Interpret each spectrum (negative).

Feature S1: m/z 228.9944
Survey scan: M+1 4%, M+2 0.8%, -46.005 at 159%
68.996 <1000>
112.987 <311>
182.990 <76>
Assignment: Tentative composition C4H3F6O4-. Retention time: 1868 s. CE 53.
Assigned peaks: 68.996: CF3- | 182.990: C3HF6O2- (CH2O2 lost)

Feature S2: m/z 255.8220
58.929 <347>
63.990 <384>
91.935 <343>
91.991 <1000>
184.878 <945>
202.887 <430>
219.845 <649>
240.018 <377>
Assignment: Likely inorganic or metal-containing ion. Retention time: 1872 s. CE 53.

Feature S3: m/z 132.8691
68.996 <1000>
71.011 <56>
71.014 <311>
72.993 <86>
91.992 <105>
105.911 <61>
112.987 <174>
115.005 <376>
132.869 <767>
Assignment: No formula scored well. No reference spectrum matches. The spectrum may be mixed. Retention time: 1875 s. CE 53.

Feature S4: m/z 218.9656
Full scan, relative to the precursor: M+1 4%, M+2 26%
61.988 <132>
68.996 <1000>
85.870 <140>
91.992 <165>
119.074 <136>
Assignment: Tentative composition C3H2ClF6O2-. A better scan would help confirm this. Retention time: 1876 s. CE 53.
Assigned peaks: 68.996: CF3-

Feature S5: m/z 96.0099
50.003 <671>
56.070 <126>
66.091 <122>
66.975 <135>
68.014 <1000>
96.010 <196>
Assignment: Neutral losses: CO to 68.014, CH2O2 to 50.003. By mass alone: 68.014 C3H2NO-. No formula scored well. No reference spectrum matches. Retention time: 1876 s. CE 53.

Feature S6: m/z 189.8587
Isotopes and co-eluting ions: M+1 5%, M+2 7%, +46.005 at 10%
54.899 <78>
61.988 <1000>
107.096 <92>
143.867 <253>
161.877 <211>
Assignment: Likely inorganic or metal-containing ion. A better scan would help confirm this. Retention time: 1878 s. CE 53.

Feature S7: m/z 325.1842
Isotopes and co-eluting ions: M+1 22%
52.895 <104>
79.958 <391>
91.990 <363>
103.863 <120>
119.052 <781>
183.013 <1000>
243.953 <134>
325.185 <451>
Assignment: C18H29O3S-; most likely C18H30O3S as [M-H]-. No structure assigned. Class: Benzene and substituted derivatives. Retention time: 1879 s. CE 53.
Assigned peaks: 183.013: C8H7O3S- | 325.185: C18H29O3S- (precursor)
Ranked candidates for C18H30O3S [M-H]-: 4-dodecan-3-ylbenzenesulfonic acid, CCCCCCCCCC(CC)c1ccc(S(=O)(=O)O)cc1 7% | 4-dodecan-5-ylbenzenesulfonic acid, CCCCCCCC(CCCC)c1ccc(S(=O)(=O)O)cc1 4% | 4-dodecan-2-ylbenzenesulfonic acid, CCCCCCCCCCC(C)c1ccc(S(=O)(=O)O)cc1 4% | 4-dodecan-4-ylbenzenesulfonic acid, CCCCCCCCC(CCC)c1ccc(S(=O)(=O)O)cc1 4% | 4-dodecan-6-ylbenzenesulfonic acid, CCCCCCC(CCCCC)c1ccc(S(=O)(=O)O)cc1 4% | not listed 77%

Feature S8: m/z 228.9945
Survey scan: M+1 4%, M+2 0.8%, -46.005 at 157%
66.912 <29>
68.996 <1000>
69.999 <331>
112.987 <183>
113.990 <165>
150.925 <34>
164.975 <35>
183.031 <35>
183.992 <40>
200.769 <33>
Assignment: Ion formula C4H3F6O4-; adduct and structure open. Class: Organooxygen compounds. A better scan would help confirm this. Retention time: 1885 s. CE 53.
Assigned peaks: 68.996: CF3-

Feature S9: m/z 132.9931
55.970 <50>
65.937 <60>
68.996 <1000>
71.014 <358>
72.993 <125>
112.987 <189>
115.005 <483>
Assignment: By mass alone: 71.014 C3H3O2-. No formula scored well. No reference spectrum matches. The spectrum may be mixed. Retention time: 1885 s. CE 53.

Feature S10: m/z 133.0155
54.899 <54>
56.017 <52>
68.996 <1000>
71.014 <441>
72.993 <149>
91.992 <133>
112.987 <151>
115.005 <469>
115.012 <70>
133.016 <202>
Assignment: Tentative composition C5HN4O-. A better scan would help confirm this. The spectrum may be mixed. Retention time: 1888 s. CE 53.

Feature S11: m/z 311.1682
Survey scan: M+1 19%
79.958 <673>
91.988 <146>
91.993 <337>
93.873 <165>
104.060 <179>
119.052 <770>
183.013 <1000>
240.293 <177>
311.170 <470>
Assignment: C17H27O3S-; most likely C17H28O3S as [M-H]-. No structure assigned. Class: Benzene and substituted derivatives. A better scan would help confirm this. Retention time: 1888 s. CE 53.
Assigned peaks: 183.013: C8H7O3S- | 311.170: C17H27O3S- (precursor)
Ranked candidates for C17H28O3S [M-H]-: C11-LAS, CCCCCCC(CCCC)c1ccc(S(=O)(=O)O)cc1 10% | 4-undecan-3-ylbenzenesulfonic acid, CCCCCCCCC(CC)c1ccc(S(=O)(=O)O)cc1 6% | 4-undecan-6-ylbenzenesulfonic acid, CCCCCC(CCCCC)c1ccc(S(=O)(=O)O)cc1 5% | 4-undecan-4-ylbenzenesulfonic acid, CCCCCCCC(CCC)c1ccc(S(=O)(=O)O)cc1 (in silico) 4% | not listed 75%

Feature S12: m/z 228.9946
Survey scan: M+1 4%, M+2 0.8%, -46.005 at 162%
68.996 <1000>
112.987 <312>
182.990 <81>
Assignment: Tentative composition C4H3F6O4-. Retention time: 1891 s. CE 53.
Assigned peaks: 68.996: CF3- | 182.990: C3HF6O2- (CH2O2 lost)

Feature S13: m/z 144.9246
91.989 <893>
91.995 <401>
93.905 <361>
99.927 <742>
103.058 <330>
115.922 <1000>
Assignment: Likely inorganic or metal-containing ion. A better scan would help confirm this. The spectrum may be mixed. Retention time: 1892 s. CE 53.

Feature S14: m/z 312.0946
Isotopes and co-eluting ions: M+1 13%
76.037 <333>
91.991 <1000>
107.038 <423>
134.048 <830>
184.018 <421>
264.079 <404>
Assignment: [M+HCOO]- of C10H13N5O4; best candidate, uncertain: Adenosine, Nc1ncnc2c1ncn2C1OC(CO)C(O)C1O. Retention time: 1892 s. CE 53.
Assigned peaks: 107.038: C6H5NO-• | 134.048: C7H6N2O-•
Ranked candidates for C10H13N5O4 [M+HCOO]-: Adenosine, Nc1ncnc2c1ncn2C1OC(CO)C(O)C1O 65% | not listed 35%

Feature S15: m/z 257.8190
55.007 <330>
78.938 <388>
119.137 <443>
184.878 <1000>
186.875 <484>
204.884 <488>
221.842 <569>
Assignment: Likely inorganic or metal-containing ion. A better scan would help confirm this. Retention time: 1895 s. CE 53.

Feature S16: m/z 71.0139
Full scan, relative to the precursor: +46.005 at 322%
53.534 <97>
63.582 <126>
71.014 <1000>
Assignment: Ion formula C3H3O2-; adduct and structure open. A better scan would help confirm this. Retention time: 1895 s. CE 53.

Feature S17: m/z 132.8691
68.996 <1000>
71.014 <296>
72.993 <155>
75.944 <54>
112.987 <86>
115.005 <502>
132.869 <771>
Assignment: No formula scored well. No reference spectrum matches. The spectrum may be mixed. Retention time: 1898 s. CE 53.

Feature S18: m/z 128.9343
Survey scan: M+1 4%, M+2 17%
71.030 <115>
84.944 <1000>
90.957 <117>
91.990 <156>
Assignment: Likely inorganic or metal-containing ion. Retention time: 1898 s. CE 53.

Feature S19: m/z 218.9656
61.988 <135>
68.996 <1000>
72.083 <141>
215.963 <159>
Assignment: Tentative composition C3H2ClF6O2-. A better scan would help confirm this. Retention time: 1902 s. CE 53.
Assigned peaks: 68.996: CF3-

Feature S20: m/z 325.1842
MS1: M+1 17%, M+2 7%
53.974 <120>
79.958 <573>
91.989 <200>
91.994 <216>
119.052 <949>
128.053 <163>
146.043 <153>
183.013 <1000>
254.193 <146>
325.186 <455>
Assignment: Ion formula C18H29O3S-; adduct and structure open. A better scan would help confirm this. Retention time: 1905 s. CE 53.

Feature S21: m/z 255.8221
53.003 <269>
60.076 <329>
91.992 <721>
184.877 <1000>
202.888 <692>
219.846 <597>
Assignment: Likely inorganic or metal-containing ion. Retention time: 1905 s. CE 53.

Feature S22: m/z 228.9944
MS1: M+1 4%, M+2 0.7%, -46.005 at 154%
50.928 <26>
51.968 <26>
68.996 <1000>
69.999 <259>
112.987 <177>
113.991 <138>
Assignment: Ion formula C4H3F6O4-; adduct and structure open. Class: Organooxygen compounds. A better scan would help confirm this. Retention time: 1908 s. CE 53.
Assigned peaks: 68.996: CF3-

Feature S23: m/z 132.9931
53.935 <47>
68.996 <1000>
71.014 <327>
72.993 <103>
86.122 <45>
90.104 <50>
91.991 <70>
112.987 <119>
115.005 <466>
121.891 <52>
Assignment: By mass alone: 71.014 C3H3O2-. No formula scored well. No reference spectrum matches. The spectrum may be mixed. Retention time: 1908 s. CE 53.

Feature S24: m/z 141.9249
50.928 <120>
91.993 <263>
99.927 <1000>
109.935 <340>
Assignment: Likely inorganic or metal-containing ion. A better scan would help confirm this. Retention time: 1908 s. CE 53.

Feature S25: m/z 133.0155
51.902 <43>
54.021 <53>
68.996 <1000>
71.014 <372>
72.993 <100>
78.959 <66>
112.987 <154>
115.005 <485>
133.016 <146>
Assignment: Tentative composition C5HN4O-. A better scan would help confirm this. The spectrum may be mixed. Retention time: 1911 s. CE 53.

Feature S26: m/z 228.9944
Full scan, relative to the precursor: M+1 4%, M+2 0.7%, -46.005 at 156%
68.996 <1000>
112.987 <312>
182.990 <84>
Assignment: Tentative composition C4H3F6O4-. Retention time: 1914 s. CE 53.
Assigned peaks: 68.996: CF3- | 182.990: C3HF6O2- (CH2O2 lost)

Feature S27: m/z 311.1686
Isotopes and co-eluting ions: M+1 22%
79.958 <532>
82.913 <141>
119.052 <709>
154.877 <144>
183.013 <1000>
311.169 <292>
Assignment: C17H27O3S-; most likely C17H28O3S as [M-H]-. No structure assigned. Class: Benzene and substituted derivatives. A better scan would help confirm this. Retention time: 1915 s. CE 53.
Assigned peaks: 183.013: C8H7O3S- | 311.169: C17H27O3S- (precursor)
Ranked candidates for C17H28O3S [M-H]-: C11-LAS, CCCCCCC(CCCC)c1ccc(S(=O)(=O)O)cc1 10% | 4-undecan-3-ylbenzenesulfonic acid, CCCCCCCCC(CC)c1ccc(S(=O)(=O)O)cc1 6% | 4-undecan-6-ylbenzenesulfonic acid, CCCCCC(CCCCC)c1ccc(S(=O)(=O)O)cc1 5% | 4-undecan-4-ylbenzenesulfonic acid, CCCCCCCC(CCC)c1ccc(S(=O)(=O)O)cc1 (in silico) 4% | not listed 75%

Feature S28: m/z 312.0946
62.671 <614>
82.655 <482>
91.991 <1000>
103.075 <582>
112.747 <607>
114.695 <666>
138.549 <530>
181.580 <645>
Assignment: Tentative composition C11H14N5O6-. A better scan would help confirm this. Some main peaks are unassigned, so the spectrum may be mixed. Retention time: 1918 s. CE 53.

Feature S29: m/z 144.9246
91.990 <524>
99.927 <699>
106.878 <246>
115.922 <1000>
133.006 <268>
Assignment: Likely inorganic or metal-containing ion. The spectrum may be mixed. Retention time: 1918 s. CE 53.

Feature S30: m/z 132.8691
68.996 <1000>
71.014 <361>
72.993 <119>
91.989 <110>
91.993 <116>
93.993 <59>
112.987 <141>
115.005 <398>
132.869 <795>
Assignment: No formula scored well. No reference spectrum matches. The spectrum may be mixed. Retention time: 1921 s. CE 53.

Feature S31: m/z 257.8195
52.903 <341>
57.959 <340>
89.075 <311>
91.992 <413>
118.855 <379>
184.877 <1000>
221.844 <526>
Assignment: Likely inorganic or metal-containing ion. A better scan would help confirm this. Retention time: 1921 s. CE 53.

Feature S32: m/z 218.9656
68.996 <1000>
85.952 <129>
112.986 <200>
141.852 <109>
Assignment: Likely 1,1,1,3,3,3-hexafluoropropane-2,2-diol, OC(O)(C(F)(F)F)C(F)(F)F (C3H2F6O2, [M+Cl]-). A better scan would help confirm this. Retention time: 1927 s. CE 53.
Assigned peaks: 68.996: CF3-
Ranked candidates for C3H2F6O2 [M+Cl]-: 1,1,1,3,3,3-hexafluoropropane-2,2-diol, OC(O)(C(F)(F)F)C(F)(F)F 75% | not listed 25%

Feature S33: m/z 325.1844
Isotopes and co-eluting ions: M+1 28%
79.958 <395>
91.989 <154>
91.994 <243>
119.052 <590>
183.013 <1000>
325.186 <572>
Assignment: Ion formula C18H29O3S-; adduct and structure open. A better scan would help confirm this. Retention time: 1931 s. CE 53.

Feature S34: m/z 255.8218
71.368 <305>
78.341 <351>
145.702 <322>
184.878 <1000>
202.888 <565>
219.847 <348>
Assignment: Likely inorganic or metal-containing ion. Retention time: 1931 s. CE 53.

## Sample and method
Organism: Mus musculus
Instrument: Thermo Q Exactive Orbitrap
Treatment: intracerebroventricular leptin
Dose: 3 µg per mouse
Material: duodenum intestinal content
Time: 4 h after injection
This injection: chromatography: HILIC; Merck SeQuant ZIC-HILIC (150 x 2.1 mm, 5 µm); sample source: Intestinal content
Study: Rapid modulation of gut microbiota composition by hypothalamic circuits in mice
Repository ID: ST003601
